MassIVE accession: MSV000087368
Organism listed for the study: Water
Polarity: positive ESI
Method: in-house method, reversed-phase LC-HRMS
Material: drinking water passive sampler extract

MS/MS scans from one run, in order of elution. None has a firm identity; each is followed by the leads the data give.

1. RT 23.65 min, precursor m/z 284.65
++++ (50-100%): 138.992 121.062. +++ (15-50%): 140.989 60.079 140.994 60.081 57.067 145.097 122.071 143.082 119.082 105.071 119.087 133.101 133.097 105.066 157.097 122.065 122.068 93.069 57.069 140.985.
By mass alone: 60.081 C3H10N+. Formula: undetermined. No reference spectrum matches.

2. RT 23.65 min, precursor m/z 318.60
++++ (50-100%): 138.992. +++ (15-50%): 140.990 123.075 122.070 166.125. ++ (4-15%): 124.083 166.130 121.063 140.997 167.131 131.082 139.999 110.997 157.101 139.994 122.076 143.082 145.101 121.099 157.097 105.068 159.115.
Formula: undetermined. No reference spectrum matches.

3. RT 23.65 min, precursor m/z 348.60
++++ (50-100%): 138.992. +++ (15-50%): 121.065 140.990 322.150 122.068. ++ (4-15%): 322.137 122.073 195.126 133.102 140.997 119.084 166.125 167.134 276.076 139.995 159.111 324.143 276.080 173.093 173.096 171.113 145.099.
By mass alone: 121.065 C8H9O+. Formula: undetermined. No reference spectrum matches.

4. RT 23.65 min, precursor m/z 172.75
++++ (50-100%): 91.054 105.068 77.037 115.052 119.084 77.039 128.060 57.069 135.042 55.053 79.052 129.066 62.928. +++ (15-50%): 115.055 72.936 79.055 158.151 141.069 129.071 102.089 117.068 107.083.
Formula: undetermined. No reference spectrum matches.

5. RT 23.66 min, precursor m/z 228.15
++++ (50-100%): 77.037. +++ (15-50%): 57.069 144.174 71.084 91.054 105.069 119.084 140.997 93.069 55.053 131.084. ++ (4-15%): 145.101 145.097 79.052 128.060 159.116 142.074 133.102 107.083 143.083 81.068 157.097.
By mass alone: 159.116 C12H15+. Formula: undetermined. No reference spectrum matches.

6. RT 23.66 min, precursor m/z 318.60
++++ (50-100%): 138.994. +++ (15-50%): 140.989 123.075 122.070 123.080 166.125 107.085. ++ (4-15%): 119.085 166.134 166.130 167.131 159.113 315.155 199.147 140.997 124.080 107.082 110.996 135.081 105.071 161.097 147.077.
By mass alone: 107.082 C3H11N2O2+. Formula: undetermined. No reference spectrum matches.

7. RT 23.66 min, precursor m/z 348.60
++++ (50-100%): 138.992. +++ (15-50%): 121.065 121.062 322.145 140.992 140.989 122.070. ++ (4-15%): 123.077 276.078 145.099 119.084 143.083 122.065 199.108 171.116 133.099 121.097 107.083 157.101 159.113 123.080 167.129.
By mass alone: 121.097 C4H13N2O2+, 121.065 C8H9O+. Formula: undetermined. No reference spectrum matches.

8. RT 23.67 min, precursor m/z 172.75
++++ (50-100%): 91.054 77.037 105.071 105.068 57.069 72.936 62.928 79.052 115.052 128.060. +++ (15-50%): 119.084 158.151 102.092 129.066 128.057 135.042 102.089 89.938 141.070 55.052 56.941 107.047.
Formula: undetermined. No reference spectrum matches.

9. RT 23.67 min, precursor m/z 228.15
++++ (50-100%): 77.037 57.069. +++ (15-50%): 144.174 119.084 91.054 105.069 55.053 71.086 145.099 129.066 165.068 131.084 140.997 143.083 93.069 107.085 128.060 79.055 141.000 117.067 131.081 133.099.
By mass alone: 71.086 C5H11+. Formula: undetermined. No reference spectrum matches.

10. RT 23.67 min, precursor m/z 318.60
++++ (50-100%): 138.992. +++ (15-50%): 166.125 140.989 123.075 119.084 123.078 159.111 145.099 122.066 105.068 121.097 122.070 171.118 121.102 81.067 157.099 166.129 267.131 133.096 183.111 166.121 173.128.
Formula: undetermined. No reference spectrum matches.

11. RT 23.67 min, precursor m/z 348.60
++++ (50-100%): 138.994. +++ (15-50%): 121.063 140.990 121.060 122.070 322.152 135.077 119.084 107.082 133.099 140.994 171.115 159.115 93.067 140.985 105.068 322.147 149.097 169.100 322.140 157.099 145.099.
By mass alone: 107.082 C3H11N2O2+. Formula: undetermined. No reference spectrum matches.

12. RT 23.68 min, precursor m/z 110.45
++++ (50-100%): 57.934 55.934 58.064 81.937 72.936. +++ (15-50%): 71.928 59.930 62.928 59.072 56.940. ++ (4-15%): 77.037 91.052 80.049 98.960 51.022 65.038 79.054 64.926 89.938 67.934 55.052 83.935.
Formula: undetermined. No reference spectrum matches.

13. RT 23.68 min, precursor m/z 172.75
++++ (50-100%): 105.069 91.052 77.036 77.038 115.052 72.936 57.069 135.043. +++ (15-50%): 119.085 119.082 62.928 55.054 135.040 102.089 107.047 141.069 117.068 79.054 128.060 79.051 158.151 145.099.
Formula: undetermined. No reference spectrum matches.

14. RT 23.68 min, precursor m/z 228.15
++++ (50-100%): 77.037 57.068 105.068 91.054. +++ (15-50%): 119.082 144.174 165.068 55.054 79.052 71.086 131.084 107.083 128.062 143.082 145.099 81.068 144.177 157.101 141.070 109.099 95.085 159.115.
By mass alone: 141.070 C11H9+, 71.086 C5H11+, 55.054 C4H7+. Formula: undetermined. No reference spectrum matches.

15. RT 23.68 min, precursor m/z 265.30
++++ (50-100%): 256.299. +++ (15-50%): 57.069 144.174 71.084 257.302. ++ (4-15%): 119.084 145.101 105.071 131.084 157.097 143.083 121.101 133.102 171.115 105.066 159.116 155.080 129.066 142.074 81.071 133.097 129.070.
Formula: undetermined. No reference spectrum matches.

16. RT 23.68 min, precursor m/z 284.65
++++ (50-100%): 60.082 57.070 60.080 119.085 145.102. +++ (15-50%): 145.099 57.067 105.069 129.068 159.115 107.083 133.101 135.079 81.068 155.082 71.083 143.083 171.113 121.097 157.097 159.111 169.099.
By mass alone: 57.070 C4H9+. Formula: undetermined. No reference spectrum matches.

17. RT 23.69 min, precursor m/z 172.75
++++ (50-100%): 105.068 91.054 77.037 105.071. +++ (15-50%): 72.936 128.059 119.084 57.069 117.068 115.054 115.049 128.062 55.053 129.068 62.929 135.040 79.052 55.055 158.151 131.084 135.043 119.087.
Formula: undetermined. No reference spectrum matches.

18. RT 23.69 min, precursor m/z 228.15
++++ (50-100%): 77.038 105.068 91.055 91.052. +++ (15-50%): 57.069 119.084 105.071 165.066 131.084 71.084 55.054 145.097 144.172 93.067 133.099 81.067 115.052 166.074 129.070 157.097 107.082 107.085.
By mass alone: 129.070 C10H9+, 77.038 C6H5+, 55.054 C4H7+. Formula: undetermined. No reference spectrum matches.

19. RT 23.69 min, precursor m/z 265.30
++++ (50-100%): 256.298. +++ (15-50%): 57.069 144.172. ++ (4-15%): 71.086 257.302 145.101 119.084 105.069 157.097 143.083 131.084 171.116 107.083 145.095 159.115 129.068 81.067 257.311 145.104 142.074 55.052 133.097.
Formula: undetermined. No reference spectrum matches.

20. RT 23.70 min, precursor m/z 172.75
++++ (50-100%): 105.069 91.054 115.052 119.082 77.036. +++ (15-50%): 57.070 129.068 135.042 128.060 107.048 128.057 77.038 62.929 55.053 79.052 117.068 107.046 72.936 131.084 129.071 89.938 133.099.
Formula: undetermined. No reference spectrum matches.

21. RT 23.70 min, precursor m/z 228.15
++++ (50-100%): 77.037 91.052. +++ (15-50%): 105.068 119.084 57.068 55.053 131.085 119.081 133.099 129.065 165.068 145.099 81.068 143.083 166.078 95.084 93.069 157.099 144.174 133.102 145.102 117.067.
By mass alone: 131.085 C10H11+. Formula: undetermined. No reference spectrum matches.

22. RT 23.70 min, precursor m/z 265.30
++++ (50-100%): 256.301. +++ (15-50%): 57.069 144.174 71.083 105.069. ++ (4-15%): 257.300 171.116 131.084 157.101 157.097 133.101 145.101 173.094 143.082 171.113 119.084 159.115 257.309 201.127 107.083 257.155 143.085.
Formula: undetermined. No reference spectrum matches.
